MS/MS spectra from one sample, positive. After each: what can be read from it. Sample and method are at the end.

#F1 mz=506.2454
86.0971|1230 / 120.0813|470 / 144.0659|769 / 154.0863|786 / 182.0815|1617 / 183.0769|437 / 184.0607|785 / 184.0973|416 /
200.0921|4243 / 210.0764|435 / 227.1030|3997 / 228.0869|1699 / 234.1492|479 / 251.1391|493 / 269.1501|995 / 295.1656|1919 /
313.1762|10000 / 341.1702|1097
By mass alone: 144.0659 C6H10NO3+, 86.0971 C5H12N+. Eluted at 5.6 min.

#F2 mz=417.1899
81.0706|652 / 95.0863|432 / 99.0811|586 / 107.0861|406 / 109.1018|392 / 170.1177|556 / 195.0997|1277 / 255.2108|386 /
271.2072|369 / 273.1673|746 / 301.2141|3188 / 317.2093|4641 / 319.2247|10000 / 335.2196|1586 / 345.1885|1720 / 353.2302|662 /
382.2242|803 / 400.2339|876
C18H34NaO7S+; most likely C18H34O7S as [M+Na]+. No structure assigned. Eluted at 5.6 min.
Peak assignments: m/z 353.2302 C18H34NaO5+ (loss of O2S); m/z 345.1885 C15H30NaO7+ (loss of C3H4S); m/z 335.2196 C18H32NaO4+ (loss of H2O3S); m/z 319.2247 C18H32NaO3+ (loss of H2O4S); m/z 273.1673 C12H26NaO5+; m/z 195.0997 C9H16NaO3+; m/z 107.0861 C8H11+; m/z 99.0811 C6H11O+; m/z 95.0863 C7H11+; m/z 81.0706 C6H9+
Possible structures for C18H34O7S [M+Na]+ (probability): 8-(3-octyloxiran-2-yl)-8-sulfooctaneperoxoic acid, CCCCCCCCC1OC1C(CCCCCCC(=O)OO)S(=O)(=O)O, p=0.05; 8-[3-(1-sulfooctyl)oxiran-2-yl]octaneperoxoic acid, CCCCCCCC(C1OC1CCCCCCCC(=O)OO)S(=O)(=O)O, p=0.04; 10-hydroxy-11-(3-pentyloxiran-2-yl)-9-sulfoundecanoic acid, CCCCCC1OC1CC(O)C(CCCCCCCC(=O)O)S(=O)(=O)O, p=0.03; CCCCCC(O)C=CC(O)C(CCCCCCCC(=O)O)S(=O)(=O)O (in silico), p=0.03; none of these, p=0.85

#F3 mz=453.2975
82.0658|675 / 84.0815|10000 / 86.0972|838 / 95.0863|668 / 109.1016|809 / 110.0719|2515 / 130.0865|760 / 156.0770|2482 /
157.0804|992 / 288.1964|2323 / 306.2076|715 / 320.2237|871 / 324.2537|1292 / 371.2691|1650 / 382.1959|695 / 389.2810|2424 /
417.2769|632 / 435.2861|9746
Precursor loses H2O to 435.2861, CH2O2 + H2O to 389.2810, C5H7NO3 to 324.2537. By mass alone: 156.0770 C6H10N3O2+, 109.1016 C8H13+, 95.0863 C7H11+, 86.0972 C5H12N+, 84.0815 C5H10N+, 82.0658 C5H8N+. Commonly read as 84.0815 (lysine or pipecolate immonium), though other structures fit. Ranked ion formulas (unconfirmed): C25H37N6O2+, score 0.15. Eluted at 5.6 min.

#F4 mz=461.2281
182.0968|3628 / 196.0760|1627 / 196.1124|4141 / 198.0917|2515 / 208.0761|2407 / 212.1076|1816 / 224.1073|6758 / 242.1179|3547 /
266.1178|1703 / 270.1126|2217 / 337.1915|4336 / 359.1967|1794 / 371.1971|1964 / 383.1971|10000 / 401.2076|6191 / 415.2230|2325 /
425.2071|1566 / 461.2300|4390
C24H33N2O7+; most likely C24H32N2O7 as [M+H]+. No structure assigned. Eluted at 5.6 min.
Peak assignments: m/z 461.2300 C24H33N2O7+ (precursor); m/z 425.2071 C24H29N2O5+ (loss of 2 H2O); m/z 415.2230 C23H31N2O5+ (loss of CH2O2); m/z 401.2076 C22H29N2O5+ (loss of C2H4O2); m/z 383.1971 C22H27N2O4+ (loss of C2H6O3); m/z 371.1971 C21H27N2O4+ (loss of C3H6O3); m/z 359.1967 C20H27N2O4+; m/z 337.1915 C21H25N2O2+; m/z 270.1126 C16H16NO3+; m/z 266.1178 C17H16NO2+; m/z 242.1179 C15H16NO2+; m/z 224.1073 C15H14NO+; m/z 212.1076 C14H14NO+; m/z 208.0761 C14H10NO+; m/z 198.0917 C13H12NO+; m/z 196.1124 C14H14N+; m/z 196.0760 C13H10NO+; m/z 182.0968 C13H12N+

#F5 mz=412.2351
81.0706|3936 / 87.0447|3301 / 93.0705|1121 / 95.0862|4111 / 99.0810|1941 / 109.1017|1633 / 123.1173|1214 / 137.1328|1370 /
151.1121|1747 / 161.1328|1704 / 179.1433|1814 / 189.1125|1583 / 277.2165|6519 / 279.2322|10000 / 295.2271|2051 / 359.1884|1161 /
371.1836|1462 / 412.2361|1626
Best ion formula, uncertain: C18H38NO7S+. A better scan would help confirm this. Eluted at 5.6 min.
Peak assignments: m/z 412.2361 C18H38NO7S+ (precursor); m/z 359.1884 C18H31O5S+ (loss of 2 H2O + NH3); m/z 189.1125 C9H17O4+; m/z 179.1433 C12H19O+; m/z 161.1328 C12H17+; m/z 151.1121 C10H15O+; m/z 137.1328 C10H17+; m/z 123.1173 C9H15+; m/z 109.1017 C8H13+; m/z 99.0810 C6H11O+; m/z 95.0862 C7H11+; m/z 93.0705 C7H9+; m/z 87.0447 C4H7O2+; m/z 81.0706 C6H9+

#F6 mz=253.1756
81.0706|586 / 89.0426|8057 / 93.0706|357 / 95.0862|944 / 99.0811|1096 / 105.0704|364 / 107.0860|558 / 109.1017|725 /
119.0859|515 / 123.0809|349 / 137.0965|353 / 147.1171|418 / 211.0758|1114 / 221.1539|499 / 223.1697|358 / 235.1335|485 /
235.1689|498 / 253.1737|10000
By mass alone: 119.0859 C9H11+, 109.1017 C8H13+, 107.0860 C8H11+, 95.0862 C7H11+, 81.0706 C6H9+. Eluted at 5.6 min.

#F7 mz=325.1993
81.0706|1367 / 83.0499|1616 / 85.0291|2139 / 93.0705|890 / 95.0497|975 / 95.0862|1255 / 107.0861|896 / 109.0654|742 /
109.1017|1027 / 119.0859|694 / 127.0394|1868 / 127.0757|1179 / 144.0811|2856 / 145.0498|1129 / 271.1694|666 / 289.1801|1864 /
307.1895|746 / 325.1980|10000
Precursor loses H2O to 307.1895. By mass alone: 144.0811 C10H10N+, 119.0859 C9H11+, 109.1017 C8H13+, 109.0654 C7H9O+, 107.0861 C8H11+, 95.0862 C7H11+, 95.0497 C6H7O+, 93.0705 C7H9+, 85.0291 C4H5O2+, 83.0499 C5H7O+, 81.0706 C6H9+. Eluted at 5.6 min.

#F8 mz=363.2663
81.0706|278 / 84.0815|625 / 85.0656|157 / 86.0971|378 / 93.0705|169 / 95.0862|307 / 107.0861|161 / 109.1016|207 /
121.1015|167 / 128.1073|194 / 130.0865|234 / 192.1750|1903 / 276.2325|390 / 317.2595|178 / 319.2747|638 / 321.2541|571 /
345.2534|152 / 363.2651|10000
Best ion formula, uncertain: C21H35N2O3+. Eluted at 5.6 min.
Peak assignments: m/z 363.2651 C21H35N2O3+ (precursor); m/z 345.2534 C21H33N2O2+ (loss of H2O); m/z 321.2541 C19H33N2O2+ (loss of C2H2O); m/z 319.2747 C20H35N2O+ (loss of CO2); m/z 317.2595 C20H33N2O+ (loss of CH2O2); m/z 276.2325 C18H30NO+ (loss of C3H5NO2); m/z 192.1750 C13H22N+; m/z 130.0865 C6H12NO2+; m/z 128.1073 C7H14NO+; m/z 121.1015 C9H13+; m/z 109.1016 C8H13+; m/z 107.0861 C8H11+; m/z 95.0862 C7H11+; m/z 93.0705 C7H9+; m/z 86.0971 C5H12N+; m/z 85.0656 C5H9O+; m/z 84.0815 C5H10N+; m/z 81.0706 C6H9+

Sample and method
Species: Mus musculus
MS platform: Q Exactive
Preparation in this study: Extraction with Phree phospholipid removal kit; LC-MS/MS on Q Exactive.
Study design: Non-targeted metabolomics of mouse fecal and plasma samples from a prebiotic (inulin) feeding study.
This injection: material: feces; extract: Phree phospholipid removal kit; treatment: inulin prebiotic
Data set: Plasma and Fecal Samples
Keywords: metabolomics, plasma
Accession: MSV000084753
